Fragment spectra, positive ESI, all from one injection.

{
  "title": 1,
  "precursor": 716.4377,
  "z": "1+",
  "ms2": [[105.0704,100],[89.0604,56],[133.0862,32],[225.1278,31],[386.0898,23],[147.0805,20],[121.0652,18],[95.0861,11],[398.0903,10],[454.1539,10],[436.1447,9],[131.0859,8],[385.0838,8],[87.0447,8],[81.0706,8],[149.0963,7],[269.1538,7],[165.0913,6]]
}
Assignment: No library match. No formula scored well. Small ions: 165.0913 C10H13O2+, 149.0963 C10H13O+, 147.0805 C10H11O+, 133.0862 C6H13O3+, 131.0859 C10H11+, 121.0652 C8H9O+, 105.0704 C8H9+, 95.0861 C7H11+, 87.0447 C4H7O2+. Often a marker: 133.0862 (polyethylene glycol unit); isomers are possible. tR 45.2 min.

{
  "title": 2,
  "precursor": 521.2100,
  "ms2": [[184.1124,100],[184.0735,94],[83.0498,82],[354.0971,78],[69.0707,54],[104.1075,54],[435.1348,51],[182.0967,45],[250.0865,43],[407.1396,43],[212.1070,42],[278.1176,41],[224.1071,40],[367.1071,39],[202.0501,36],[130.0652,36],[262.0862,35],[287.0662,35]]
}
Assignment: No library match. No formula scored well. Small ions: 130.0652 C9H8N+, 104.1075 C5H14NO+. Often a marker: 130.0652 (indole methylene), 104.1075 (choline); isomers are possible. tR 45.3 min.

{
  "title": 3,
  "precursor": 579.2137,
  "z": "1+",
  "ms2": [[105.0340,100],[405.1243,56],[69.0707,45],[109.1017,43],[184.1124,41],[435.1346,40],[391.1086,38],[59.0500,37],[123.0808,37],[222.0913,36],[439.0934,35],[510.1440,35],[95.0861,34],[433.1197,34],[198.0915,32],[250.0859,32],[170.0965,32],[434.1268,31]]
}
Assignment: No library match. No formula scored well. Small ions: 170.0965 C12H12N+, 123.0808 C8H11O+, 109.1017 C8H13+, 95.0861 C7H11+. tR 45.3 min.

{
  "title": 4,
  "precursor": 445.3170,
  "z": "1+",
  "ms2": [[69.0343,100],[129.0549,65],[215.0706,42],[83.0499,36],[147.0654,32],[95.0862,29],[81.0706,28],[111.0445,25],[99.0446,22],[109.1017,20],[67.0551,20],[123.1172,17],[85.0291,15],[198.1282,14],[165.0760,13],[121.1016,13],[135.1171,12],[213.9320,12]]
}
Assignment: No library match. No formula scored well. Small ions: 165.0760 C6H13O5+, 147.0654 C6H11O4+, 135.1171 C10H15+, 129.0549 C6H9O3+, 123.1172 C9H15+, 121.1016 C9H13+, 111.0445 C6H7O2+, 109.1017 C8H13+, 99.0446 C5H7O2+, 95.0862 C7H11+. tR 45.3 min.

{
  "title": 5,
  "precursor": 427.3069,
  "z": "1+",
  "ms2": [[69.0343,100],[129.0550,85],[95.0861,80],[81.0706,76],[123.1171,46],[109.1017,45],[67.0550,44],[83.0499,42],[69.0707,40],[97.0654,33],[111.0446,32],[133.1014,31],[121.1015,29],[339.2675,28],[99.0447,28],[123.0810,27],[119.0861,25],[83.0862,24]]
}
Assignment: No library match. No formula scored well. Small ions: 133.1014 C10H13+, 129.0550 C6H9O3+, 123.1171 C9H15+, 123.0810 C8H11O+, 121.1015 C9H13+, 119.0861 C9H11+, 111.0446 C6H7O2+, 109.1017 C8H13+, 99.0447 C5H7O2+, 97.0654 C6H9O+, 95.0861 C7H11+. tR 45.3 min.

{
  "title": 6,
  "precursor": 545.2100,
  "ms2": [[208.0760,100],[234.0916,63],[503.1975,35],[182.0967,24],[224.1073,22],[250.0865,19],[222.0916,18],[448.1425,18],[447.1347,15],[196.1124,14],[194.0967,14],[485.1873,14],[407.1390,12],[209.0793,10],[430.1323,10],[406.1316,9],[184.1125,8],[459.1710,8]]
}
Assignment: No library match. No formula scored well. tR 45.3 min.

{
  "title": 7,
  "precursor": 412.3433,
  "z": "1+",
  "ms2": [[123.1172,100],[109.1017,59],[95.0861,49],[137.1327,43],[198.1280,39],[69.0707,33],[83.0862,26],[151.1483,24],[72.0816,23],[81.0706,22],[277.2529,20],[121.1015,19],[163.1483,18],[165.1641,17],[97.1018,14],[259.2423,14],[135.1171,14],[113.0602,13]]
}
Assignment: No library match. No formula scored well. Small ions: 165.1641 C12H21+, 163.1483 C12H19+, 151.1483 C11H19+, 137.1327 C10H17+, 135.1171 C10H15+, 123.1172 C9H15+, 121.1015 C9H13+, 113.0602 C6H9O2+, 109.1017 C8H13+, 97.1018 C7H13+, 95.0861 C7H11+. tR 45.3 min.

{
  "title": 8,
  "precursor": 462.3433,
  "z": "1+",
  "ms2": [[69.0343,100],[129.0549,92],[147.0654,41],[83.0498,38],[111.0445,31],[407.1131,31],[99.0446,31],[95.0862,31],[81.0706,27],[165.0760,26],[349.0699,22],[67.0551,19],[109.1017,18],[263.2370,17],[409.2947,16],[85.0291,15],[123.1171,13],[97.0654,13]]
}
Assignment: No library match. No formula scored well. Small ions: 165.0760 C6H13O5+, 147.0654 C6H11O4+, 129.0549 C6H9O3+, 123.1171 C9H15+, 111.0445 C6H7O2+, 109.1017 C8H13+, 99.0446 C5H7O2+, 97.0654 C6H9O+, 95.0862 C7H11+. tR 45.3 min.

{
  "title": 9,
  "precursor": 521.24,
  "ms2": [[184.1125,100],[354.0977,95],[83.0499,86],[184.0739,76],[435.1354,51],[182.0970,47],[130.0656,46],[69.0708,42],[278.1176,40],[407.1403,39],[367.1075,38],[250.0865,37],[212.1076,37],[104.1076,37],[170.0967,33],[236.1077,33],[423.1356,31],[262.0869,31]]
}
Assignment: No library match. No formula scored well. Small ions: 170.0967 C12H12N+, 130.0656 C9H8N+, 104.1076 C5H14NO+. Often a marker: 130.0656 (indole methylene), 104.1076 (choline); isomers are possible. tR 45.3 min.

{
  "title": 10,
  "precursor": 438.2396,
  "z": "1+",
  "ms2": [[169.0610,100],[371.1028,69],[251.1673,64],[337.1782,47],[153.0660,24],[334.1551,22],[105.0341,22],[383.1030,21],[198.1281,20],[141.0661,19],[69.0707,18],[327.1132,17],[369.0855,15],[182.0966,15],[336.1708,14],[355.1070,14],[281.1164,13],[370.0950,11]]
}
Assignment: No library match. No formula scored well. Small ions: 169.0610 C7H9N2O3+, 153.0660 C7H9N2O2+, 141.0661 C6H9N2O2+. tR 45.3 min.

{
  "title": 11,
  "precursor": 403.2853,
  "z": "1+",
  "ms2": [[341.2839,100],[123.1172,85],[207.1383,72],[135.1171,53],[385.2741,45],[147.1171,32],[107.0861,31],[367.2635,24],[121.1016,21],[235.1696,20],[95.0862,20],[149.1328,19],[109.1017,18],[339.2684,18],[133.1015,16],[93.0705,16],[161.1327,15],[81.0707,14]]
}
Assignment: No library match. No formula scored well. Small ions: 161.1327 C12H17+, 149.1328 C11H17+, 147.1171 C11H15+, 135.1171 C10H15+, 133.1015 C10H13+, 123.1172 C9H15+, 121.1016 C9H13+, 109.1017 C8H13+, 107.0861 C8H11+, 95.0862 C7H11+, 93.0705 C7H9+. tR 45.3 min.

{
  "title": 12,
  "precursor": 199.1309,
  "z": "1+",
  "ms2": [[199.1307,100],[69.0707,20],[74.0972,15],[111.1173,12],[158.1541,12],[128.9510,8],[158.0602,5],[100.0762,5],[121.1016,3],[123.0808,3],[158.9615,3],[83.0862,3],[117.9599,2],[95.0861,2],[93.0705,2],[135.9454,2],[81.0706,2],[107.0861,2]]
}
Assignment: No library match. No formula scored well. Small ions: 123.0808 C8H11O+. tR 45.3 min.

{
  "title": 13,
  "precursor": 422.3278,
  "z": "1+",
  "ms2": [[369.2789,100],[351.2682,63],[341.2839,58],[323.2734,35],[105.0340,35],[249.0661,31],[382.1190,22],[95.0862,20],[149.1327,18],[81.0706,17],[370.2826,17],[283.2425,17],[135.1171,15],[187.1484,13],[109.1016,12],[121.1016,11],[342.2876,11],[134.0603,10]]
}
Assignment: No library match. No formula scored well. Small ions: 149.1327 C11H17+, 135.1171 C10H15+, 121.1016 C9H13+, 109.1016 C8H13+, 95.0862 C7H11+. tR 45.3 min.

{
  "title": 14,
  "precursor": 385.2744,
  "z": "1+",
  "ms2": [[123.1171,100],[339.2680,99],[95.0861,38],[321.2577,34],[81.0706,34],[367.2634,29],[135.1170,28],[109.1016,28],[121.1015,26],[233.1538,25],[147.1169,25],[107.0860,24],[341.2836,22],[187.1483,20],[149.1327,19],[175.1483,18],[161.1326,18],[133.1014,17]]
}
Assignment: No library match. No formula scored well. Small ions: 161.1326 C12H17+, 149.1327 C11H17+, 147.1169 C11H15+, 135.1170 C10H15+, 133.1014 C10H13+, 123.1171 C9H15+, 121.1015 C9H13+, 109.1016 C8H13+, 107.0860 C8H11+, 95.0861 C7H11+. tR 45.3 min.

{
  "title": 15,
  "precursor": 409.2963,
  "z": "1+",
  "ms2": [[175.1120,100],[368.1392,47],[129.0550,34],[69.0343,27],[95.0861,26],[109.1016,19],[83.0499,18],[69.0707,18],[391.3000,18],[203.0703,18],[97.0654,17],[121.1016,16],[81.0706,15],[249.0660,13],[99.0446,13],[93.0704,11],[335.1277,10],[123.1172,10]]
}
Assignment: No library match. No formula scored well. Small ions: 129.0550 C6H9O3+, 123.1172 C9H15+, 121.1016 C9H13+, 109.1016 C8H13+, 99.0446 C5H7O2+, 97.0654 C6H9O+, 95.0861 C7H11+, 93.0704 C7H9+. tR 45.4 min.

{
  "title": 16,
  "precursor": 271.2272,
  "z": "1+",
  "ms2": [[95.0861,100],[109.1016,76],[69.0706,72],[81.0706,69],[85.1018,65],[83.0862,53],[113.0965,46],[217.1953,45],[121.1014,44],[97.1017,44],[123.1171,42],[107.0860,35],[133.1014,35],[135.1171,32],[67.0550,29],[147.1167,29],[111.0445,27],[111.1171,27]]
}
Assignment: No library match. No formula scored well. Small ions: 123.1171 C9H15+, 113.0965 C7H13O+, 111.1171 C8H15+, 109.1016 C8H13+, 97.1017 C7H13+, 95.0861 C7H11+, 85.1018 C6H13+. tR 45.4 min.

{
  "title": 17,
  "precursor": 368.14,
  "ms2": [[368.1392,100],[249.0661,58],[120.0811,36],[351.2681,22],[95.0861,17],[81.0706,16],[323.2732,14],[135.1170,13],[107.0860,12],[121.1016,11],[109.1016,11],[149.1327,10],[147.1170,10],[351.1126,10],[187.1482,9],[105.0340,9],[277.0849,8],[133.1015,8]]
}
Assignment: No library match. No formula scored well. Small ions: 149.1327 C11H17+, 147.1170 C11H15+, 135.1170 C10H15+, 133.1015 C10H13+, 121.1016 C9H13+, 120.0811 C8H10N+, 109.1016 C8H13+, 107.0860 C8H11+, 95.0861 C7H11+. Often a marker: 120.0811 (phenylalanine immonium); isomers are possible. tR 45.4 min.

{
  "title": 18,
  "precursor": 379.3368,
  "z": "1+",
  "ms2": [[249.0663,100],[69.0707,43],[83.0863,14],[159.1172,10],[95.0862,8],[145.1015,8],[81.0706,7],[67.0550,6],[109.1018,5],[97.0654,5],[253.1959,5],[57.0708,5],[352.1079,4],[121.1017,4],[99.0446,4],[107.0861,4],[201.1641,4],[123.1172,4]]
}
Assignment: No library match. No formula scored well. Small ions: 159.1172 C12H15+, 145.1015 C11H13+, 109.1018 C8H13+, 97.0654 C6H9O+. tR 45.4 min.

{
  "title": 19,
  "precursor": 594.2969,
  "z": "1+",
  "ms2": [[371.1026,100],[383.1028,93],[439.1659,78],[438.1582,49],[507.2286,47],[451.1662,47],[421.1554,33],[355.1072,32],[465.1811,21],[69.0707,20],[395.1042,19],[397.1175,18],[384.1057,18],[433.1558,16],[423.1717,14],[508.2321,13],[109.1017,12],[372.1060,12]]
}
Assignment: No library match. No formula scored well. Small ions: 109.1017 C8H13+. tR 45.4 min.

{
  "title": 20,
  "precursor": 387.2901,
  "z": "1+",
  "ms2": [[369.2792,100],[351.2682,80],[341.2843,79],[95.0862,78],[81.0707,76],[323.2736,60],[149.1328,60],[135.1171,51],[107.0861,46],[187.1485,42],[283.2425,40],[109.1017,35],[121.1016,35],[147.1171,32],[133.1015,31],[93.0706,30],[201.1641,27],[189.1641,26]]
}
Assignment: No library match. No formula scored well. Small ions: 149.1328 C11H17+, 147.1171 C11H15+, 135.1171 C10H15+, 133.1015 C10H13+, 121.1016 C9H13+, 109.1017 C8H13+, 107.0861 C8H11+, 95.0862 C7H11+, 93.0706 C7H9+. tR 45.5 min.

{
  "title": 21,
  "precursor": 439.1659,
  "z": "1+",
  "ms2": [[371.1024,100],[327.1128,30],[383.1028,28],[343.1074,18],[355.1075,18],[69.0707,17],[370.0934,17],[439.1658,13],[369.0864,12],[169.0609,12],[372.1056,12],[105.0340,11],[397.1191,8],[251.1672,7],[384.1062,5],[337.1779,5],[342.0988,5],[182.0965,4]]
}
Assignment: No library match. No formula scored well. Small ions: 169.0609 C7H9N2O3+. tR 45.5 min.

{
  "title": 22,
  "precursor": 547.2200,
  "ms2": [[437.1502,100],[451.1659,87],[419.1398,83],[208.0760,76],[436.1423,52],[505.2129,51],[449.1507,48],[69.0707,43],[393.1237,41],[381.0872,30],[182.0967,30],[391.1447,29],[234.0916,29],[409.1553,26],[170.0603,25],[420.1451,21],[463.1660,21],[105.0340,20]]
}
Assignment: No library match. No formula scored well. tR 45.6 min.

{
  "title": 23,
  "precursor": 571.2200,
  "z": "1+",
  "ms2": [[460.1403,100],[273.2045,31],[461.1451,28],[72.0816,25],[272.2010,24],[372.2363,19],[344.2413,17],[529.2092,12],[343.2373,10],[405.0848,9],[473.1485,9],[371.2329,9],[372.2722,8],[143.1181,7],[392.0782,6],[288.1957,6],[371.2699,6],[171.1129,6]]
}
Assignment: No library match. No formula scored well. Small ions: 171.1129 C8H15N2O2+, 143.1181 C7H15N2O+. tR 45.6 min.

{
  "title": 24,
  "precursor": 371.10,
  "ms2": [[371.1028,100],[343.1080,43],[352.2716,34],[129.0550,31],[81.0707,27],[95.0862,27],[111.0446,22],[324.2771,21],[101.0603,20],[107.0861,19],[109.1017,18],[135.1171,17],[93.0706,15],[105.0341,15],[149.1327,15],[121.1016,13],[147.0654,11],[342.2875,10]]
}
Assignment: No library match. No formula scored well. Small ions: 149.1327 C11H17+, 147.0654 C6H11O4+, 135.1171 C10H15+, 129.0550 C6H9O3+, 121.1016 C9H13+, 111.0446 C6H7O2+, 109.1017 C8H13+, 107.0861 C8H11+, 101.0603 C5H9O2+, 95.0862 C7H11+. tR 45.6 min.

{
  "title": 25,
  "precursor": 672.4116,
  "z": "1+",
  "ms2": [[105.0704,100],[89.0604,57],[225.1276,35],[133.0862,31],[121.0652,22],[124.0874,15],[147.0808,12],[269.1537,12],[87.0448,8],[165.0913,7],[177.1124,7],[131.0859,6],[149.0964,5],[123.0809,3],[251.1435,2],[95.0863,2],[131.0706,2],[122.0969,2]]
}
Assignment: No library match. No formula scored well. Small ions: 165.0913 C10H13O2+, 133.0862 C6H13O3+, 131.0859 C10H11+, 124.0874 C6H10N3+, 121.0652 C8H9O+, 105.0704 C8H9+. Often a marker: 133.0862 (polyethylene glycol unit); isomers are possible. tR 45.6 min.

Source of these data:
Source: Aspergillus terreus
Instrument: Q Exactive
Project: FAC-MS A terreus
Keywords: FAC-MS
Repository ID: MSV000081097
